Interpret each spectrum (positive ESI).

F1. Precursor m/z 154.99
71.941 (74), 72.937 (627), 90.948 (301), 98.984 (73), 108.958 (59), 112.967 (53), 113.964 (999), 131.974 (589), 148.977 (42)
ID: Likely inorganic or metal-containing ion. It comes off at 8.0 min.

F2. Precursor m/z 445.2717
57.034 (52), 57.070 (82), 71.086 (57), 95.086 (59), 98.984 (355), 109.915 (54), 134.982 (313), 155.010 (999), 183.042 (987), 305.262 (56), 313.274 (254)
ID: Low-mass fragments fit 95.086 C7H11+, 71.086 C5H11+, 57.070 C4H9+, 57.034 C3H5O+. It comes off at 8.0 min.

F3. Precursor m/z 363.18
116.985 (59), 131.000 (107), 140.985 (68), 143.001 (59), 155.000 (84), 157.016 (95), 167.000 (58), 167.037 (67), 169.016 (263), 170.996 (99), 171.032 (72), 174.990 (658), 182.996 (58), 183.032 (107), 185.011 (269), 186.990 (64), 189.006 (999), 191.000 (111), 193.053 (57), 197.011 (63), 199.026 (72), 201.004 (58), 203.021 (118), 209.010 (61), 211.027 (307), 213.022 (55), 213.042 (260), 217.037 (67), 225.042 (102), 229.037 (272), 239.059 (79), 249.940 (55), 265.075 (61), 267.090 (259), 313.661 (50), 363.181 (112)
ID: Likely metal adduct ion. It comes off at 8.0 min.

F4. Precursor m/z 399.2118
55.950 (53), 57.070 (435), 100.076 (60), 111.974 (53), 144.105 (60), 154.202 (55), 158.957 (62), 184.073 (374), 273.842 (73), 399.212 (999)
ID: Low-mass fragments fit 100.076 C5H10NO+, 57.070 C4H9+. It comes off at 8.0 min.

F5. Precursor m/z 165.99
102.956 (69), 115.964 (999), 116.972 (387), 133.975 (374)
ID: Likely inorganic or metal-containing ion. It comes off at 8.1 min.

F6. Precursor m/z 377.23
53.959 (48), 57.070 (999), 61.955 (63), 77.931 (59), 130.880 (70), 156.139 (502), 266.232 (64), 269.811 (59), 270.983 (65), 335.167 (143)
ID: Low-mass fragments fit 156.139 C9H18NO+, 57.070 C4H9+. It comes off at 8.1 min.

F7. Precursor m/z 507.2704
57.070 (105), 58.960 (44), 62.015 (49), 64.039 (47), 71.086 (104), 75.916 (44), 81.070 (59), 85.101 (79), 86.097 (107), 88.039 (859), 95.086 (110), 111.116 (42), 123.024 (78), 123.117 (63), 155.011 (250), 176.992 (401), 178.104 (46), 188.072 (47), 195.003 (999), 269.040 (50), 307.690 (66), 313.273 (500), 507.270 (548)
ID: Low-mass fragments fit 123.117 C9H15+, 95.086 C7H11+, 88.039 C3H6NO2+, 86.097 C5H12N+, 85.101 C6H13+, 81.070 C6H9+, 71.086 C5H11+, 57.070 C4H9+. It comes off at 8.1 min.

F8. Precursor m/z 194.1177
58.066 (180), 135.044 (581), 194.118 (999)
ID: Low-mass fragments fit 58.066 C3H8N+. It comes off at 8.1 min.

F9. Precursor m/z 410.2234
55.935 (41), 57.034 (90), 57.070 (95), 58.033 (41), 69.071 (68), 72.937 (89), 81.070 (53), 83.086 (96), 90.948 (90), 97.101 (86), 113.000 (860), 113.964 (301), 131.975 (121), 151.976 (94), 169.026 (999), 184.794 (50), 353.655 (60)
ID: Low-mass fragments fit 97.101 C7H13+, 83.086 C6H11+, 81.070 C6H9+, 69.071 C5H9+, 57.070 C4H9+, 57.034 C3H5O+. It comes off at 8.2 min.

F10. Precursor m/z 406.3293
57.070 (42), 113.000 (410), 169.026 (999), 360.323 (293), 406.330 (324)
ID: Unassigned. It comes off at 8.2 min.

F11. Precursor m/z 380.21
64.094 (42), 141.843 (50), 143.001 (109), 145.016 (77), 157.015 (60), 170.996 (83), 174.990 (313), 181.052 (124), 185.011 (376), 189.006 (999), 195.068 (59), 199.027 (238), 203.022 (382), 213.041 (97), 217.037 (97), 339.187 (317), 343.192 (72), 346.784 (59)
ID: Likely metal adduct ion. It comes off at 8.3 min.

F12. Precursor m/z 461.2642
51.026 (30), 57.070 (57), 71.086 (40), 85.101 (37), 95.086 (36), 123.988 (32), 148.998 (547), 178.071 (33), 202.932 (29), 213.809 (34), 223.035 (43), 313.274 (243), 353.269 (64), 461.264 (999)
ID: Low-mass fragments fit 95.086 C7H11+, 85.101 C6H13+, 71.086 C5H11+, 57.070 C4H9+. It comes off at 8.3 min.

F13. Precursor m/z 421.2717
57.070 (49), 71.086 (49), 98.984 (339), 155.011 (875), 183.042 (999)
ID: Unassigned. It comes off at 8.3 min.

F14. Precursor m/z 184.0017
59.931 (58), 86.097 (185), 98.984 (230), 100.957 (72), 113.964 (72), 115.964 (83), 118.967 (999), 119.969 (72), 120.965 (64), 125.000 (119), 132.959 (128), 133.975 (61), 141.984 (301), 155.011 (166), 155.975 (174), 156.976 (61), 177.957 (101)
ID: Likely inorganic or metal-containing ion. It comes off at 8.4 min.

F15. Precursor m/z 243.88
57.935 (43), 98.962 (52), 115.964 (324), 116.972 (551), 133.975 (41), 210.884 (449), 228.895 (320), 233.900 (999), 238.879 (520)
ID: Likely inorganic or metal-containing ion. It comes off at 8.5 min.

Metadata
Species: Mus musculus
Acquired on: Q Exactive
Extract: methanol-water (1:1)
Material: esophagus
Method: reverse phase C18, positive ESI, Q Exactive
Title: ABX 3D Mouse Plates 1-16
